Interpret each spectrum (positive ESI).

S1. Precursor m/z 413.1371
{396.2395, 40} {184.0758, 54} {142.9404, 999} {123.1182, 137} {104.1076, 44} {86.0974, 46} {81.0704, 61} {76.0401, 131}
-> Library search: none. No confident formula. Fragments with one fitting formula: 81.0704 C6H9+, 76.0401 C2H6NO2+. Elutes at 3.7 min.

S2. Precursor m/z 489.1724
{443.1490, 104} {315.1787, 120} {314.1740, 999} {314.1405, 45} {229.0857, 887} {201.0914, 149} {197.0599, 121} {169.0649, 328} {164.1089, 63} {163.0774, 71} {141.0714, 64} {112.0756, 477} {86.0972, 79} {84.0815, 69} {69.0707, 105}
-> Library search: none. No confident formula. Fragments with one fitting formula: 86.0972 C5H12N+, 84.0815 C5H10N+, 69.0707 C5H9+. Elutes at 3.8 min.

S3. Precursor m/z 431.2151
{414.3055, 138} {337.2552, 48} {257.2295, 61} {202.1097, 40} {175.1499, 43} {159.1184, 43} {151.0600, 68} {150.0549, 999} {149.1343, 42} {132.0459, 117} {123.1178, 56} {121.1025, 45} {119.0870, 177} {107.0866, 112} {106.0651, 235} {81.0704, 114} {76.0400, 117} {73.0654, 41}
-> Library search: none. No confident formula. Fragments with one fitting formula: 123.1178 C9H15+, 106.0651 C7H8N+, 81.0704 C6H9+, 76.0400 C2H6NO2+. Elutes at 3.8 min.

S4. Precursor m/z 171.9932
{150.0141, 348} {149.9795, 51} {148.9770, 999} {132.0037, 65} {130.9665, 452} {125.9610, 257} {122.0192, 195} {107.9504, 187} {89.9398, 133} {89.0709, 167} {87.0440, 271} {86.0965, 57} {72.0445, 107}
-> Reads as inorganic or metal-containing ion. This scan alone may not settle the call. Elutes at 3.8 min.

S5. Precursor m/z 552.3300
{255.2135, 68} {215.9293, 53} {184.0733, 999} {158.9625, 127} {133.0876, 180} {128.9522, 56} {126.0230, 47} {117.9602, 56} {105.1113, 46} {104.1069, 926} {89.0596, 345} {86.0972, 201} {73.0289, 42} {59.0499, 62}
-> A weak lead: LPC 18:2;O2, C26H50NO9P, [M+H]+. Elutes at 3.8 min.
Fragment ions: m/z 184.0733 C5H15NO4P+ | m/z 133.0876 C9H11N+• | m/z 104.1069 C5H14NO+ | m/z 89.0596 C4H9O2+ | m/z 86.0972 C5H12N+ | m/z 73.0289 C3H5O2+ | m/z 59.0499 C3H7O+

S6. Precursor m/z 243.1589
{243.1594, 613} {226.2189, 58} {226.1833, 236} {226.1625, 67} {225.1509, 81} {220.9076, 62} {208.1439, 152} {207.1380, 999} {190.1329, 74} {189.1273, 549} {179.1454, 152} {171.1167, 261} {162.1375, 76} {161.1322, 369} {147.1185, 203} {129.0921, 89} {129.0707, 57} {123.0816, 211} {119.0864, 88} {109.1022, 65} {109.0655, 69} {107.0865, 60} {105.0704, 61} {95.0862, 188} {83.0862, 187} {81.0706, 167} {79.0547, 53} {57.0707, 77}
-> C13H23O4+; most likely C13H22O4 as [M+H]+. No structure assigned. Elutes at 3.8 min.
Fragment ions: m/z 243.1594 precursor | m/z 207.1380 C13H19O2+ loss of 2 H2O | m/z 189.1273 C13H17O+ loss of 3 H2O | m/z 171.1167 C13H15+ loss of H8O4 | m/z 161.1322 C12H17+ loss of CH6O4 | m/z 129.0707 C10H9+ | m/z 119.0864 C9H11+ | m/z 109.1022 C8H13+ | m/z 109.0655 C7H9O+ | m/z 107.0865 C8H11+ | m/z 105.0704 C8H9+ | m/z 95.0862 C7H11+ | m/z 83.0862 C6H11+ | m/z 81.0706 C6H9+ | m/z 79.0547 C6H7+ | m/z 57.0707 C4H9+

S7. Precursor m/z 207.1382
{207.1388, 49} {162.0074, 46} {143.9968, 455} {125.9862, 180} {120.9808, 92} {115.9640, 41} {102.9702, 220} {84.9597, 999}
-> The ion is C13H19O2+. This ion alone may not settle the call. Some main peaks are unassigned, so the spectrum may be mixed. Elutes at 3.8 min.

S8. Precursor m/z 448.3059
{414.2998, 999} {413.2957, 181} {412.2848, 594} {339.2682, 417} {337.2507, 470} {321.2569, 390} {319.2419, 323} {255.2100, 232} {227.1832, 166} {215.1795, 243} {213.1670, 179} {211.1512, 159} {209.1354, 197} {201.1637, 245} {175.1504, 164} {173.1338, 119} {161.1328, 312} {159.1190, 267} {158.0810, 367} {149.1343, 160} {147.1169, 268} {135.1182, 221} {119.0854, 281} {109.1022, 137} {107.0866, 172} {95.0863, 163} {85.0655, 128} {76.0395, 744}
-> The ion is C26H42NO5+. Class: Steroids and steroid derivatives. Elutes at 3.9 min.
Fragment ions: m/z 412.2848 C26H38NO3+ loss of 2 H2O | m/z 339.2682 C24H35O+ | m/z 337.2507 C24H33O+ | m/z 321.2569 C24H33+ | m/z 319.2419 C24H31+ | m/z 255.2100 C19H27+ | m/z 215.1795 C16H23+ | m/z 201.1637 C15H21+ | m/z 161.1328 C12H17+ | m/z 158.0810 C7H12NO3+ | m/z 147.1169 C11H15+ | m/z 119.0854 C9H11+ | m/z 95.0863 C7H11+ | m/z 85.0655 C5H9O+ | m/z 76.0395 C2H6NO2+

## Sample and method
Organism or sample type: Homo sapiens
Instrument: Q Exactive
Preparation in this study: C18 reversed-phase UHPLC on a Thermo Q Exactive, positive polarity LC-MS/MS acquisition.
Material: blood plasma
Method: C18 RP-UHPLC, positive mode, Q Exactive
Study: ONR HumanStudy
